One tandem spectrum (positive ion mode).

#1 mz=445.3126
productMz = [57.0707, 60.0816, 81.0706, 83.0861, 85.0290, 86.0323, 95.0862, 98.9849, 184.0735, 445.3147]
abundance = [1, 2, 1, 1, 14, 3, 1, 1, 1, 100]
ann = ["C4H9+", "", "C6H9+", "C6H11+", "C4H5O2+", "", "C7H11+", "", "", "C22H46NaO7+ (precursor)"]
Identity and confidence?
Ion C22H46NaO7+, likely [M+Na]+ of C22H46O7; structure open. Class: Organooxygen compounds. Another ion of the same compound would help confirm this. (p = 0.82). Retention 179 s.

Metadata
Sample origin: Mus musculus
Mass spectrometer: Q Exactive Plus
Study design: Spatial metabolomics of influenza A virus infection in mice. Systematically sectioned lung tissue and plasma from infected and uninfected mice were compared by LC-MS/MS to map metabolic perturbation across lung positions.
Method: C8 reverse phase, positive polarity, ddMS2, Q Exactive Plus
Material: lung tissue
Treatment: influenza A virus infection
Health: influenza
Extract: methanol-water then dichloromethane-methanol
Latitude and longitude as deposited: 35.19 N, 97.44 W
Data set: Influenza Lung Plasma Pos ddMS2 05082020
